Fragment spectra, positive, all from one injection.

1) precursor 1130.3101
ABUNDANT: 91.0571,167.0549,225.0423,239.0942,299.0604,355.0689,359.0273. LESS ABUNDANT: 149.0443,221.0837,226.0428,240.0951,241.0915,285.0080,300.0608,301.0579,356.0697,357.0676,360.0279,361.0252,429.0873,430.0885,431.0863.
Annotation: Likely siloxane background ion. It comes off at 12.6 min.

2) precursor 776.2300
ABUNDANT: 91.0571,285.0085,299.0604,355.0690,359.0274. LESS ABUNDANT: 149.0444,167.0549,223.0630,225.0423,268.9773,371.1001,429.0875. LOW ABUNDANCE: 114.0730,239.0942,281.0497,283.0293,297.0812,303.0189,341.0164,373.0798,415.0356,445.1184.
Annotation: Likely siloxane background ion. It comes off at 12.6 min.

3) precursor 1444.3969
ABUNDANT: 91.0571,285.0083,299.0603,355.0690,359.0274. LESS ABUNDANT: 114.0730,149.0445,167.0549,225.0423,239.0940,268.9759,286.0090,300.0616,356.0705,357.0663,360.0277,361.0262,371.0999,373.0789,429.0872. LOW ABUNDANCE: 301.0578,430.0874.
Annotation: Likely siloxane background ion. It comes off at 12.6 min.

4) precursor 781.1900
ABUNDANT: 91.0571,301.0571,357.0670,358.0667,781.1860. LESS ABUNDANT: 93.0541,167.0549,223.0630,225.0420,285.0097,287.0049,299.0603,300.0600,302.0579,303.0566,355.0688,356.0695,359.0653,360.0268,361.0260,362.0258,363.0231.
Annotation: By mass alone: 93.0541 C3H9O3+. No formula scored well. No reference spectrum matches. It comes off at 12.6 min.

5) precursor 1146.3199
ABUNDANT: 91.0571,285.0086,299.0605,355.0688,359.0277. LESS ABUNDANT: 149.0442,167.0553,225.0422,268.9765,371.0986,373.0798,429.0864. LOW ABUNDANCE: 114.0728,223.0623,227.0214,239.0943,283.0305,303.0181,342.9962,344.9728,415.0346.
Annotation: Likely siloxane background ion. It comes off at 12.6 min.

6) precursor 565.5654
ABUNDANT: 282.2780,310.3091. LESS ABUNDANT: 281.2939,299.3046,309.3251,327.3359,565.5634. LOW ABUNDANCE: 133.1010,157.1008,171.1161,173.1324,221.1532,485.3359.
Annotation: Likely N-[2-(hexadecanoylamino)ethyl]octadecanamide, CCCCCCCCCCCCCCCCCC(=O)NCCNC(=O)CCCCCCCCCCCCCCC or a close isomer (C36H72N2O2, [M+H]+). It comes off at 12.6 min.
Peak assignments: 157.1008 = C12H13+ | 171.1161 = C13H15+ | 173.1324 = C13H17+ | 221.1532 = C14H21O2+ | 281.2939 = C18H37N2+ | 282.2780 = C18H36NO+ | 299.3046 = C18H39N2O+ | 309.3251 = C20H41N2+ | 310.3091 = C20H40NO+ | 327.3359 = C20H43N2O+ | 565.5634 = C36H73N2O2+ (precursor)
Chance of each structure for C36H72N2O2 [M+H]+: N-[2-(hexadecanoylamino)ethyl]octadecanamide, CCCCCCCCCCCCCCCCCC(=O)NCCNC(=O)CCCCCCCCCCCCCCC, p=0.72 | something else, p=0.28

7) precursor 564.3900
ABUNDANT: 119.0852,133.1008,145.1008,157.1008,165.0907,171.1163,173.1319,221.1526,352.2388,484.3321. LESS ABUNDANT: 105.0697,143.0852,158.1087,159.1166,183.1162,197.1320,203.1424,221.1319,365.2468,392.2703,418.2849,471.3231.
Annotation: By mass alone: 173.1319 C13H17+, 171.1163 C13H15+, 165.0907 C10H13O2+, 159.1166 C12H15+, 157.1008 C12H13+, 143.0852 C11H11+, 119.0852 C9H11+, 105.0697 C8H9+. No formula scored well. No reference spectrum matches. It comes off at 12.6 min.

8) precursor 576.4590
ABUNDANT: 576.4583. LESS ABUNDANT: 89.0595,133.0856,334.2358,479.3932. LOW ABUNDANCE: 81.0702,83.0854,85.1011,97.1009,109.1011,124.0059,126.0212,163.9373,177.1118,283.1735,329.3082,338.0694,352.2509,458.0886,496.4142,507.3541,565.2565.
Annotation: Best ion formula, uncertain: C33H63NNaO5+. Another ion of the same compound would help confirm this. It comes off at 12.7 min.
Peak assignments: 81.0702 = C6H9+ | 83.0854 = C6H11+ | 85.1011 = C6H13+ | 97.1009 = C7H13+ | 109.1011 = C8H13+ | 576.4583 = C33H63NNaO5+ (precursor)

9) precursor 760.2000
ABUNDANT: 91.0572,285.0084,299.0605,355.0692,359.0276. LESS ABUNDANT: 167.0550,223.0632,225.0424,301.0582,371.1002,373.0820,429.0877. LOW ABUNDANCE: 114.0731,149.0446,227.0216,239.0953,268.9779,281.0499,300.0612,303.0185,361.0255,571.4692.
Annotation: Likely siloxane background ion. It comes off at 12.7 min.

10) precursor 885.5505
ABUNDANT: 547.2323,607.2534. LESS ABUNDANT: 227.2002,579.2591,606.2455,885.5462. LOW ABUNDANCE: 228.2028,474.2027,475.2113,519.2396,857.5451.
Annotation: [M+H]+ of C55H72N4O6; a weak lead is Pheophytin-b, C=Cc1c(C)c2cc3nc(c4c5[nH]c(cc6nc(cc1[nH]2)C(C=O)=C6CC)c(C)c5C(=O)C4C(=O)OC)C(CCC(=O)OCC=C(C)CCCC(C)CCCC(C)CCCC(C)C)C3C or something close to it. It comes off at 12.7 min.
Peak assignments: 227.2002 = C14H27O2+ | 547.2323 = C33H31N4O4+ | 579.2591 = C34H35N4O5+ | 606.2455 = C35H34N4O6+• | 607.2534 = C35H35N4O6+ | 885.5462 = C55H73N4O6+ (precursor)
Chance of each structure for C55H72N4O6 [M+H]+: Pheophytin-b, C=Cc1c(C)c2cc3nc(c4c5[nH]c(cc6nc(cc1[nH]2)C(C=O)=C6CC)c(C)c5C(=O)C4C(=O)OC)C(CCC(=O)OCC=C(C)CCCC(C)CCCC(C)CCCC(C)C)C3C, p=0.65 | something else, p=0.35

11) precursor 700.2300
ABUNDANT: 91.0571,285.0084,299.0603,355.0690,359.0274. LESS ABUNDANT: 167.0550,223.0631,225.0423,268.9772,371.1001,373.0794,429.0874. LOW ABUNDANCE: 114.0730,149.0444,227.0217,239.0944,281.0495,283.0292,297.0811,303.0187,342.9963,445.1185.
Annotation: Likely siloxane background ion. It comes off at 12.7 min.

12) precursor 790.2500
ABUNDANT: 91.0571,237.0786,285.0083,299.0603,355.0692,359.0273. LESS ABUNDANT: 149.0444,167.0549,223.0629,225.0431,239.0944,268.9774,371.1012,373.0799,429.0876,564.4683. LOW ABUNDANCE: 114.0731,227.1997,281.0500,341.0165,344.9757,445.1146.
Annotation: Likely siloxane background ion. It comes off at 12.8 min.

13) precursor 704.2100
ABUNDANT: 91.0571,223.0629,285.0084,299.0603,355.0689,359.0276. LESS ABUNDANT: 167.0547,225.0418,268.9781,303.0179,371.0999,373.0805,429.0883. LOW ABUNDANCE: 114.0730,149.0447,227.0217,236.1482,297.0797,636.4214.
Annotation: Likely siloxane background ion. It comes off at 12.8 min.

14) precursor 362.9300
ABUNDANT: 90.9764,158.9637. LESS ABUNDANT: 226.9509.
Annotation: Reads as salt cluster ion (C2H9O10SNa6+). It comes off at 12.8 min.

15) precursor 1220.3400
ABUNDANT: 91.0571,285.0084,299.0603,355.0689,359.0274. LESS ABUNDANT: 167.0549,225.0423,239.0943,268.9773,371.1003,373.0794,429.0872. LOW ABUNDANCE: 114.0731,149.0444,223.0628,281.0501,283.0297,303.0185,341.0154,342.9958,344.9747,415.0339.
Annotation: Likely siloxane background ion. It comes off at 12.8 min.

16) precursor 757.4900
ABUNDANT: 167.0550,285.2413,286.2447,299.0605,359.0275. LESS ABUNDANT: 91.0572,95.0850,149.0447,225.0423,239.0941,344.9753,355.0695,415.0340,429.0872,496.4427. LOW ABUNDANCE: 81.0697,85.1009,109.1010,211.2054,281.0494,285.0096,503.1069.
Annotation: Likely siloxane background ion. A better scan would help confirm this. It comes off at 12.9 min.

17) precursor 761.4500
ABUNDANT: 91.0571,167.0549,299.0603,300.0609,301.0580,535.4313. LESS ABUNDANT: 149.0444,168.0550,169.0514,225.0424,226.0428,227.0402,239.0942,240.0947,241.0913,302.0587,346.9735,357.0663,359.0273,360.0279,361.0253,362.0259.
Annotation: By mass alone: 168.0550 C10H6N3+, 149.0444 C5H9O5+. No formula scored well. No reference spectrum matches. It comes off at 13.0 min.

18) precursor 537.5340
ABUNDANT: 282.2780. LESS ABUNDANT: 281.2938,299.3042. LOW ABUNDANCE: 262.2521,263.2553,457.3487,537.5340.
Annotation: Likely N-[2-(hexadecanoylamino)ethyl]hexadecanamide, CCCCCCCCCCCCCCCC(=O)NCCNC(=O)CCCCCCCCCCCCCCC or a close isomer (C34H68N2O2, [M+H]+). Class: Fatty Acyls. It comes off at 13.0 min.
Peak assignments: 262.2521 = C18H32N+ | 281.2938 = C18H37N2+ | 282.2780 = C18H36NO+ | 299.3042 = C18H39N2O+ | 537.5340 = C34H69N2O2+ (precursor)
Chance of each structure for C34H68N2O2 [M+H]+: N-[2-(hexadecanoylamino)ethyl]hexadecanamide, CCCCCCCCCCCCCCCC(=O)NCCNC(=O)CCCCCCCCCCCCCCC, p=0.72 | 2-hexyl-N-[2-(2-hexyldecanoylamino)ethyl]decanamide, CCCCCCCCC(CCCCCC)C(=O)NCCNC(=O)C(CCCCCC)CCCCCCCC, p=0.04 | something else, p=0.24

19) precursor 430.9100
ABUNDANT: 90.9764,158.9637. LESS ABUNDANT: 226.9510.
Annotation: Likely inorganic or metal-containing ion. It comes off at 13.1 min.

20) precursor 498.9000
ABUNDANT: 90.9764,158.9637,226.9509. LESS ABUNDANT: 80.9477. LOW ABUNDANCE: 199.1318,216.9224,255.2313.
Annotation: Reads as salt cluster ion (C7H3O10F6Na6+). It comes off at 13.1 min.

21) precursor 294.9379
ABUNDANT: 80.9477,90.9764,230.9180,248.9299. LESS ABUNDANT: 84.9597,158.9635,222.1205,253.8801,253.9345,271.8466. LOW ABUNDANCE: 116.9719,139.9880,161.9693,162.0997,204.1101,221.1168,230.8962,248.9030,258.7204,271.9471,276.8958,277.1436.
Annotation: Likely inorganic or metal-containing ion. It comes off at 13.1 min.

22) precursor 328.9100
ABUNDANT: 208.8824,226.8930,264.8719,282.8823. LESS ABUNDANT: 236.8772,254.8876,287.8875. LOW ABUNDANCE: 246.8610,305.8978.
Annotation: Likely inorganic or metal-containing ion. It comes off at 13.1 min.
